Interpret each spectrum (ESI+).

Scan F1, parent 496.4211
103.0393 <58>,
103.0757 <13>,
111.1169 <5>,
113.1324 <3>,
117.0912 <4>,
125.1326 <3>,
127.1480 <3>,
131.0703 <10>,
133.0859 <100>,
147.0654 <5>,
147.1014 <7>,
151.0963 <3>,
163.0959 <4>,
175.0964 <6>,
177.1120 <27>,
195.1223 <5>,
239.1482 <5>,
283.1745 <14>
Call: By mass alone: 147.1014 C7H15O3+, 133.0859 C6H13O3+, 131.0703 C6H11O3+, 103.0757 C5H11O2+, 103.0393 C4H7O3+. Elutes at 6.1 min.

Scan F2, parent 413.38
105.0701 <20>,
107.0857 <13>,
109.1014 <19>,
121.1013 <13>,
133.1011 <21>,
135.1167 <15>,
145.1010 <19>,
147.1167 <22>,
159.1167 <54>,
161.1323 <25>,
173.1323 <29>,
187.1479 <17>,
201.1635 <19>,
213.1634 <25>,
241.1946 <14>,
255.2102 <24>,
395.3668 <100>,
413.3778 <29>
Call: By mass alone: 173.1323 C13H17+, 161.1323 C12H17+, 159.1167 C12H15+, 147.1167 C11H15+, 145.1010 C11H13+, 135.1167 C10H15+, 133.1011 C10H13+, 121.1013 C9H13+, 109.1014 C8H13+, 107.0857 C8H11+, 105.0701 C8H9+. Elutes at 6.1 min.

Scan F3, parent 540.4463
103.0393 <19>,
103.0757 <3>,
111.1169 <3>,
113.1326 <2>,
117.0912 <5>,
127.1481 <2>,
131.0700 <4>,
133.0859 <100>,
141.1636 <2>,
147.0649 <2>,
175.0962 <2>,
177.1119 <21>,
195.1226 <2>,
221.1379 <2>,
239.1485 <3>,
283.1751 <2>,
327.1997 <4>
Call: By mass alone: 133.0859 C6H13O3+, 117.0912 C6H13O2+, 103.0393 C4H7O3+. Elutes at 6.2 min.

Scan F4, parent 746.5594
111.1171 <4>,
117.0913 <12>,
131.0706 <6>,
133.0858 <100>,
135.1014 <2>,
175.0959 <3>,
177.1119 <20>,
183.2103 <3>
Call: By mass alone: 133.0858 C6H13O3+, 131.0706 C6H11O3+, 117.0913 C6H13O2+. Elutes at 6.2 min.

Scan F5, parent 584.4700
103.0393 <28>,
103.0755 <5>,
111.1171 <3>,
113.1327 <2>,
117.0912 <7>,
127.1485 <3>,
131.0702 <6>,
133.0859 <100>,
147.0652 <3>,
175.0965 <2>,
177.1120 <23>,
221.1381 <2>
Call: By mass alone: 133.0859 C6H13O3+, 131.0702 C6H11O3+, 117.0912 C6H13O2+, 103.0393 C4H7O3+. Elutes at 6.2 min.

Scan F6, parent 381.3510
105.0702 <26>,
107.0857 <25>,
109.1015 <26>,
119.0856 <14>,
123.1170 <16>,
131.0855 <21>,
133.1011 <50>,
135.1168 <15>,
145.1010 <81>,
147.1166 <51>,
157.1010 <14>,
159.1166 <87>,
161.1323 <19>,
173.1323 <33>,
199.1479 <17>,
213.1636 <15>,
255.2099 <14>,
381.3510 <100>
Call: By mass alone: 173.1323 C13H17+, 161.1323 C12H17+, 159.1166 C12H15+, 157.1010 C12H13+, 147.1166 C11H15+, 145.1010 C11H13+, 135.1168 C10H15+, 133.1011 C10H13+, 131.0855 C10H11+, 123.1170 C9H15+, 119.0856 C9H11+, 109.1015 C8H13+, 107.0857 C8H11+, 105.0702 C8H9+. Elutes at 6.2 min.

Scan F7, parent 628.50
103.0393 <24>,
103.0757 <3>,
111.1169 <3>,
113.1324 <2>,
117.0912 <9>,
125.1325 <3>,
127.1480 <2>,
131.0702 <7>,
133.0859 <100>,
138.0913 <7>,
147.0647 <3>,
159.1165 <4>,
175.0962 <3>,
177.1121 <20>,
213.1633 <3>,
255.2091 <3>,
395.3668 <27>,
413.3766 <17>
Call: By mass alone: 138.0913 C8H12NO+, 133.0859 C6H13O3+, 131.0702 C6H11O3+, 117.0912 C6H13O2+, 103.0393 C4H7O3+. Elutes at 6.2 min.

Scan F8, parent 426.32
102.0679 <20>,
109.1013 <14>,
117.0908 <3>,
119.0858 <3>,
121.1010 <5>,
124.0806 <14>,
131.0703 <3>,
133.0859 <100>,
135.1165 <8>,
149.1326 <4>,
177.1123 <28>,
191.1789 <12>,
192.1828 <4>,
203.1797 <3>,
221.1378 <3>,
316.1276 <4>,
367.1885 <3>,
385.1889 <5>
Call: By mass alone: 135.1165 C10H15+, 133.0859 C6H13O3+, 109.1013 C8H13+. Elutes at 6.2 min.

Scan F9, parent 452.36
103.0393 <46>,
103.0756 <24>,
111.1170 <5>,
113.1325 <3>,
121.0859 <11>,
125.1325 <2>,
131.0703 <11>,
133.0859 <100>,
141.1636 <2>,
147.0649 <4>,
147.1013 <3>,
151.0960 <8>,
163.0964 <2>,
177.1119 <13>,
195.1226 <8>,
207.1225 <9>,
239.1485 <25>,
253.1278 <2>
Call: By mass alone: 133.0859 C6H13O3+, 131.0703 C6H11O3+, 121.0859 C5H13O3+, 111.1170 C8H15+, 103.0756 C5H11O2+, 103.0393 C4H7O3+. Elutes at 6.2 min.

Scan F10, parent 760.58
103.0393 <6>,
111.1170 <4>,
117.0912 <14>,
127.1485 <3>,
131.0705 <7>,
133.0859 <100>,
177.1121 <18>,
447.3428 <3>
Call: By mass alone: 133.0859 C6H13O3+, 131.0705 C6H11O3+, 117.0912 C6H13O2+, 103.0393 C4H7O3+. Elutes at 6.2 min.

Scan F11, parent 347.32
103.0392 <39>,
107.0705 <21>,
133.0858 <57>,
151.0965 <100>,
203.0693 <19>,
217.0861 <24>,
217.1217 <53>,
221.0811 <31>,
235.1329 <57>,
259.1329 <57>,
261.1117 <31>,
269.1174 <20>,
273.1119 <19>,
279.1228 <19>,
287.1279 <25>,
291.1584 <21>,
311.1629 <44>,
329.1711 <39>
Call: By mass alone: 133.0858 C6H13O3+, 107.0705 C4H11O3+, 103.0392 C4H7O3+. Elutes at 6.2 min.

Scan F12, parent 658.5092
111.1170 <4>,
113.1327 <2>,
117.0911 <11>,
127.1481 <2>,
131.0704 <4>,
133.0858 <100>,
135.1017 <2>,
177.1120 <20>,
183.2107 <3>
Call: By mass alone: 133.0858 C6H13O3+, 117.0911 C6H13O2+. Elutes at 6.2 min.

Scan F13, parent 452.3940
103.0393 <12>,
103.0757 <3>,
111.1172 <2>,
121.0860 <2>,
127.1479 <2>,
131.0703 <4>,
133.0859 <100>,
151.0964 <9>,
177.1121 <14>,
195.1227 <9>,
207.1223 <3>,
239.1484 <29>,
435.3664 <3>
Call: By mass alone: 133.0859 C6H13O3+, 103.0393 C4H7O3+. Elutes at 6.3 min.

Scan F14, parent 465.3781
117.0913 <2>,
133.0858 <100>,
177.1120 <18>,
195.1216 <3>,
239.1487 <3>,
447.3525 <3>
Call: By mass alone: 133.0858 C6H13O3+. Elutes at 6.3 min.

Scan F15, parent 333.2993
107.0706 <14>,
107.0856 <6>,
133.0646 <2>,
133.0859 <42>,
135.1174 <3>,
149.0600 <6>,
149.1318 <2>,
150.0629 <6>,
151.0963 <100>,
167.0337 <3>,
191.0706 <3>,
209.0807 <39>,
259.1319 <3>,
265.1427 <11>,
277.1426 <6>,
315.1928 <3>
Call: By mass alone: 133.0859 C6H13O3+, 107.0856 C8H11+, 107.0706 C4H11O3+. Elutes at 6.3 min.

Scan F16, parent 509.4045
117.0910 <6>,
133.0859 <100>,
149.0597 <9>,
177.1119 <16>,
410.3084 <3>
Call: By mass alone: 133.0859 C6H13O3+, 117.0910 C6H13O2+. Elutes at 6.3 min.

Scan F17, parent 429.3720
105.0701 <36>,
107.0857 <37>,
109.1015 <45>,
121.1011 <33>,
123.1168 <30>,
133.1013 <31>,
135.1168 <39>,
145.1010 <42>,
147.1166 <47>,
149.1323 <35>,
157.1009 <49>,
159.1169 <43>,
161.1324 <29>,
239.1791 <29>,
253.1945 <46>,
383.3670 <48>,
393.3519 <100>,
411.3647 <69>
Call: By mass alone: 161.1324 C12H17+, 159.1169 C12H15+, 157.1009 C12H13+, 149.1323 C11H17+, 147.1166 C11H15+, 145.1010 C11H13+, 135.1168 C10H15+, 133.1013 C10H13+, 123.1168 C9H15+, 121.1011 C9H13+, 109.1015 C8H13+, 107.0857 C8H11+, 105.0701 C8H9+. Elutes at 6.3 min.

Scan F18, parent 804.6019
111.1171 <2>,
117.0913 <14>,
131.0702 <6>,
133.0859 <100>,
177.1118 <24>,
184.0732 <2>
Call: By mass alone: 133.0859 C6H13O3+, 131.0702 C6H11O3+, 117.0913 C6H13O2+. Elutes at 6.3 min.

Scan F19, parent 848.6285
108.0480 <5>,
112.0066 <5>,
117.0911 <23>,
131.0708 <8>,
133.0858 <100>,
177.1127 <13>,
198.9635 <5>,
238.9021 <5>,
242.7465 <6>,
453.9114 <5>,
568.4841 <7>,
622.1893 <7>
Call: By mass alone: 133.0858 C6H13O3+, 131.0708 C6H11O3+, 117.0911 C6H13O2+. Elutes at 6.3 min.

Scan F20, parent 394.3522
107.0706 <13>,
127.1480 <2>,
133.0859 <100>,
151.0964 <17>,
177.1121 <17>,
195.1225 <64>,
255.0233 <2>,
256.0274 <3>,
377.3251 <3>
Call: By mass alone: 133.0859 C6H13O3+, 107.0706 C4H11O3+. Elutes at 6.3 min.

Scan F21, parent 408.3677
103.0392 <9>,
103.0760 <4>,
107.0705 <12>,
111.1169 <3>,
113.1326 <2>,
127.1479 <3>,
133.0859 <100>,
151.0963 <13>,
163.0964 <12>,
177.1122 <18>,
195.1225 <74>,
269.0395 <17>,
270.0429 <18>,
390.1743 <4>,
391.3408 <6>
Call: By mass alone: 133.0859 C6H13O3+, 107.0705 C4H11O3+, 103.0392 C4H7O3+. Elutes at 6.3 min.

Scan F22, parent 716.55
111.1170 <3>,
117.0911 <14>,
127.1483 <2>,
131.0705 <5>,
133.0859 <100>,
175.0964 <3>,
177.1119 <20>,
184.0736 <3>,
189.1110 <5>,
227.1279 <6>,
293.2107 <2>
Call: By mass alone: 133.0859 C6H13O3+, 131.0705 C6H11O3+, 117.0911 C6H13O2+. Elutes at 6.3 min.

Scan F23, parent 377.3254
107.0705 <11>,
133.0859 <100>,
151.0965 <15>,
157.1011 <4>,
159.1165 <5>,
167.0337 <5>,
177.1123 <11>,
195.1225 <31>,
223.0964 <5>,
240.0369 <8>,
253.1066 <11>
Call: By mass alone: 151.0965 C6H15O4+, 133.0859 C6H13O3+, 107.0705 C4H11O3+. Elutes at 6.3 min.

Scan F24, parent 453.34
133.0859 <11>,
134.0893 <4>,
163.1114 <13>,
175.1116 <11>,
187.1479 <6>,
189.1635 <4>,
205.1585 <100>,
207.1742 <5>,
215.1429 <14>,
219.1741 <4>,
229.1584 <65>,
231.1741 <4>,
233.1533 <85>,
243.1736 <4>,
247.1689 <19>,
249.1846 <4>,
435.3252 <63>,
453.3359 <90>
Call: By mass alone: 133.0859 C6H13O3+. Elutes at 6.4 min.

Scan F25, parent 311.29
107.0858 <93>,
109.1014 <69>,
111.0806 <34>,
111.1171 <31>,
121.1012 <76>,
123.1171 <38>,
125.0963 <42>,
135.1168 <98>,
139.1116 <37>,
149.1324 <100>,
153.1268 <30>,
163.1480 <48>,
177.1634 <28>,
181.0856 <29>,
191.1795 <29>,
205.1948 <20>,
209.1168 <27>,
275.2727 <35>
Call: By mass alone: 111.1171 C8H15+, 111.0806 C7H11O+, 109.1014 C8H13+, 107.0858 C8H11+. Elutes at 6.4 min.

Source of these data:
Listed for the study as a whole: Homo sapiens, Felis catus
MS platform: qExactive
This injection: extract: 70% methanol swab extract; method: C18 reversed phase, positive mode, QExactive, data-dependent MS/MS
Title: Fermentation Festival Samples GNPS
Keywords: Fermentation
Accession: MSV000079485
